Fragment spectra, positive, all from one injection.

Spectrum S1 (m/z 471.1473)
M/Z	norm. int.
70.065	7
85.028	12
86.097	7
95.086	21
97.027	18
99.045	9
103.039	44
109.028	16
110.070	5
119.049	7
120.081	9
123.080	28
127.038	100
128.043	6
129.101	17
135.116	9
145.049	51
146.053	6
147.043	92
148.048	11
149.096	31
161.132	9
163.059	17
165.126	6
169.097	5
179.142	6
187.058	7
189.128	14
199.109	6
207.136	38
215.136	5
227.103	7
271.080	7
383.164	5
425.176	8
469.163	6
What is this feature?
Neutral losses: C12H20O10 to 147.043. Fragments with one fitting formula: 103.039 C4H7O3+, 86.097 C5H12N+, 70.065 C4H8N+. RT 3.7 min.

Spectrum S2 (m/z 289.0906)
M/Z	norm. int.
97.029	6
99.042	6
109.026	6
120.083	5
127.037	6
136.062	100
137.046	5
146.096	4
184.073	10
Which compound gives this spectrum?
Main product ions: 136.062 C4H10NO4+, 127.037 C4H8NaO3+, 109.026 C4H6NaO2+, 99.042 C3H8NaO2+. Tentatively tubercidin, Nc1ncnc2c1ccn2C1OC(CO)C(O)C1O (C11H14N4O4, [M+Na]+). RT 3.7 min.
Possible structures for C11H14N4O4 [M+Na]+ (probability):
  tubercidin, Nc1ncnc2c1ccn2C1OC(CO)C(O)C1O (0.56)
  not listed (0.44)

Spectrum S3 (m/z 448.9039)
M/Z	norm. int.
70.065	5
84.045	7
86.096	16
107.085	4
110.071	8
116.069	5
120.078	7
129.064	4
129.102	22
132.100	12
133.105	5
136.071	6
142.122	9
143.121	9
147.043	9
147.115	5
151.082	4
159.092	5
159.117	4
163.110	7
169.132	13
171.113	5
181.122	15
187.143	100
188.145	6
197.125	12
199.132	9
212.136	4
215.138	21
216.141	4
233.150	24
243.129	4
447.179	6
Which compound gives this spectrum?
Fragments with one fitting formula: 86.096 C5H12N+, 84.045 C4H6NO+. Possible markers: 86.096 (leucine or isoleucine immonium). RT 3.7 min.

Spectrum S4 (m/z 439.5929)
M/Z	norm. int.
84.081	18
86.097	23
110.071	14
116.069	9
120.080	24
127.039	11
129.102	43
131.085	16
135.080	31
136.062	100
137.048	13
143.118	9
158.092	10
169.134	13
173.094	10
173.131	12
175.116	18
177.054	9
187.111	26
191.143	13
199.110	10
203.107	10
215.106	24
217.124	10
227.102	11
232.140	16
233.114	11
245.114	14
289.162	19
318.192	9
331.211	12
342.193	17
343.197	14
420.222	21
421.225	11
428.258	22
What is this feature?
Fragments with one fitting formula: 86.097 C5H12N+, 84.081 C5H10N+. Possible markers: 86.097 (leucine or isoleucine immonium), 84.081 (lysine or pipecolate immonium). RT 3.7 min.

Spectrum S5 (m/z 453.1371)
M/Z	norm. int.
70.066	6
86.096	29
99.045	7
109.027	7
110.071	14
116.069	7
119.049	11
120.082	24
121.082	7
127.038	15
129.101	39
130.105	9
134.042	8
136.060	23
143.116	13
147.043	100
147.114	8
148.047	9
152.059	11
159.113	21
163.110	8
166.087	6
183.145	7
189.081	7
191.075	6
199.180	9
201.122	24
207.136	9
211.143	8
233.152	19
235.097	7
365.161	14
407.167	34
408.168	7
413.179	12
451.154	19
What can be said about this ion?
Fragments with one fitting formula: 116.069 C5H10NO2+, 86.096 C5H12N+, 70.066 C4H8N+. Possible markers: 86.096 (leucine or isoleucine immonium). RT 3.7 min.

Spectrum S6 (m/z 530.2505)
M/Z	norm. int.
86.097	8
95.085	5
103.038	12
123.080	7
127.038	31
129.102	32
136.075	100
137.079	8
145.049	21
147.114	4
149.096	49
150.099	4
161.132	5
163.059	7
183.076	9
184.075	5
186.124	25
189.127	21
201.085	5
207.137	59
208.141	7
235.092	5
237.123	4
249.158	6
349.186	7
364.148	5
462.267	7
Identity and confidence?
Fragments with one fitting formula: 103.038 C4H7O3+, 86.097 C5H12N+. RT 3.8 min.

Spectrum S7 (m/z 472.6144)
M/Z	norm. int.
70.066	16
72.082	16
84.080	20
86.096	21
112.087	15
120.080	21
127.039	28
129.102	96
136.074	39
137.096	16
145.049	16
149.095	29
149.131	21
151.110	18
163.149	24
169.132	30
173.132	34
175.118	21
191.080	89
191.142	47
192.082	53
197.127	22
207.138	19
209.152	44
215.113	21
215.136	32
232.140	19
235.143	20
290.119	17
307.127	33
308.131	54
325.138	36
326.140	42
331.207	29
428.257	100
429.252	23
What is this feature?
Fragments with one fitting formula: 163.149 C12H19+, 86.096 C5H12N+, 84.080 C5H10N+, 72.082 C4H10N+, 70.066 C4H8N+. Possible markers: 86.096 (leucine or isoleucine immonium), 84.080 (lysine or pipecolate immonium), 70.066 (proline immonium). RT 3.8 min.

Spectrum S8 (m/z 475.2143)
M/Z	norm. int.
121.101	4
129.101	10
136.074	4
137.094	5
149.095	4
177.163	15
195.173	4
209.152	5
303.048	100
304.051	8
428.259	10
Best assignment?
Tentative composition C22H35O11+. This scan alone may not settle the call. Much of the strong signal is not assigned to this ion. RT 3.8 min.

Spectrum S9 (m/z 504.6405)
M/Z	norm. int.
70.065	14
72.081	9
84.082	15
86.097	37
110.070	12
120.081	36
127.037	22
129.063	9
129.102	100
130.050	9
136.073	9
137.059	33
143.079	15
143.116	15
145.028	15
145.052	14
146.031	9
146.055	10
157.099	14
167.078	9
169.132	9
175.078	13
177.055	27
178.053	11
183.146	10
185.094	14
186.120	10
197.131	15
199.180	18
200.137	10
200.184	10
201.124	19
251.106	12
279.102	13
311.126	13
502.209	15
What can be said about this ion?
Fragments with one fitting formula: 120.081 C8H10N+, 86.097 C5H12N+, 84.082 C5H10N+, 72.081 C4H10N+, 70.065 C4H8N+. Possible markers: 120.081 (phenylalanine immonium), 86.097 (leucine or isoleucine immonium), 84.082 (lysine or pipecolate immonium). RT 3.8 min.

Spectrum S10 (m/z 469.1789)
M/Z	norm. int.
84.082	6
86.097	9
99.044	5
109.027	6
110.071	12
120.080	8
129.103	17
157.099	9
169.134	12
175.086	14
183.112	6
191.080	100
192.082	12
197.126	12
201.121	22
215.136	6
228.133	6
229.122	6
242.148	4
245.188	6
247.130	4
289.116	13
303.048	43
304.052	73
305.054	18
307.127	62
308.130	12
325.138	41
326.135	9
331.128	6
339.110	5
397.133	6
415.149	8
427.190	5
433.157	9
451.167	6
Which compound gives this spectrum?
Tentative composition C21H29N2O10+. This scan alone may not settle the call. RT 3.8 min.

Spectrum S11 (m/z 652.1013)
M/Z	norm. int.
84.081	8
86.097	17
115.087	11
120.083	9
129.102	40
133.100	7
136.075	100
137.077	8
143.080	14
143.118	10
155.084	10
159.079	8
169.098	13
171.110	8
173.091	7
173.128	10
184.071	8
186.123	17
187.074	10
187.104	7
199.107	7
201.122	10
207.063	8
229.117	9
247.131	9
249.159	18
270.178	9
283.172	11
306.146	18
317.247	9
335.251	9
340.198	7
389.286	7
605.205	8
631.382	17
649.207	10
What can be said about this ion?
Fragments with one fitting formula: 115.087 C5H11N2O+, 86.097 C5H12N+, 84.081 C5H10N+. RT 3.8 min.

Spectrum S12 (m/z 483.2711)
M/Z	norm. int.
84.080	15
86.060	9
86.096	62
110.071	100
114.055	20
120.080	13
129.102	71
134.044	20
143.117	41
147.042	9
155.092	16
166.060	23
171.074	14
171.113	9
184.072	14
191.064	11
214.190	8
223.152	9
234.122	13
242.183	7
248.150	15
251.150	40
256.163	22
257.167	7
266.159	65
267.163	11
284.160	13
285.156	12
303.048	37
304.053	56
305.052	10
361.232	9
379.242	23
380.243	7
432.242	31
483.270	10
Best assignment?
Fragments with one fitting formula: 114.055 C5H8NO2+, 86.096 C5H12N+, 86.060 C4H8NO+, 84.080 C5H10N+. Possible markers: 84.080 (lysine or pipecolate immonium). RT 3.8 min.

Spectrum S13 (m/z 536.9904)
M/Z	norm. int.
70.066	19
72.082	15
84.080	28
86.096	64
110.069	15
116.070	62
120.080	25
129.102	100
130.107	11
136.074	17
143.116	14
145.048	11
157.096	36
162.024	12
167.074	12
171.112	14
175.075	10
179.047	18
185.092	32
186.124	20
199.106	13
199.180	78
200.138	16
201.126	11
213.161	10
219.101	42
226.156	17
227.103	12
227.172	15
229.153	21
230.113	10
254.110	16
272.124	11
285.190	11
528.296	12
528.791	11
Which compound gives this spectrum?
Fragments with one fitting formula: 116.070 C5H10NO2+, 86.096 C5H12N+, 84.080 C5H10N+, 72.082 C4H10N+, 70.066 C4H8N+. Possible markers: 86.096 (leucine or isoleucine immonium), 84.080 (lysine or pipecolate immonium), 70.066 (proline immonium). RT 3.9 min.

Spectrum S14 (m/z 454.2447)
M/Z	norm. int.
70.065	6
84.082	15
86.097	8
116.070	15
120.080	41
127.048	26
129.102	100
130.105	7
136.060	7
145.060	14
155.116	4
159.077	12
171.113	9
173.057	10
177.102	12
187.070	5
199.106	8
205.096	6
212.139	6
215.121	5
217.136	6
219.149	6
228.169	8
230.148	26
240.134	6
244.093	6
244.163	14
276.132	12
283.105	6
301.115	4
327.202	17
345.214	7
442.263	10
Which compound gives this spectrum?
Fragments with one fitting formula: 116.070 C5H10NO2+, 86.097 C5H12N+, 84.082 C5H10N+, 70.065 C4H8N+. RT 3.9 min.

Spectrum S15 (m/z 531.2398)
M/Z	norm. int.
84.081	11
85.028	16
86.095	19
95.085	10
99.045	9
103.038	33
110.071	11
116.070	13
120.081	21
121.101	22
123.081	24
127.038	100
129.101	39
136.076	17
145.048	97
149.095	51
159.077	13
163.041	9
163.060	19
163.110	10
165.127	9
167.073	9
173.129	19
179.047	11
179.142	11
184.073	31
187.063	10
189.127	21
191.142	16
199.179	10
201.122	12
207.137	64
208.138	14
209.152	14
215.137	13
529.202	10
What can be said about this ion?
Neutral losses: C12H20O10 to 207.137. Fragments with one fitting formula: 120.081 C8H10N+, 116.070 C5H10NO2+, 103.038 C4H7O3+, 86.095 C5H12N+, 84.081 C5H10N+. Possible markers: 120.081 (phenylalanine immonium). RT 3.9 min.

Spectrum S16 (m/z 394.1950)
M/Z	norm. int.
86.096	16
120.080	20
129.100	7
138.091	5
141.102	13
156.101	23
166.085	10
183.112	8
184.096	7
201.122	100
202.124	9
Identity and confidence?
Peaks explained: 201.122 C9H17N2O3+, 156.101 C8H14NO2+, 120.080 C8H10N+, 86.096 C5H12N+. [M+H]+ of C19H27N3O6; a weak lead is Asp-Ile-Phe, CCC(C)C(NC(=O)C(N)CC(=O)O)C(=O)NC(Cc1ccccc1)C(=O)O or something close to it. Likely class: Polypeptides. RT 3.9 min.
Possible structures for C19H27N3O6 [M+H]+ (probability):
  Asp-Ile-Phe, CCC(C)C(NC(=O)C(N)CC(=O)O)C(=O)NC(Cc1ccccc1)C(=O)O (0.51)
  Asp-Leu-Phe, CC(C)CC(NC(=O)C(N)CC(=O)O)C(=O)NC(Cc1ccccc1)C(=O)O (0.07)
  not listed (0.42)

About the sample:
Source given for the study: food metagenome
MS platform: maXis
Material: food
Extract: ethanol-water
Method: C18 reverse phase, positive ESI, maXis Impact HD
Project: GFOP - Food - Plate1-26;28
MassIVE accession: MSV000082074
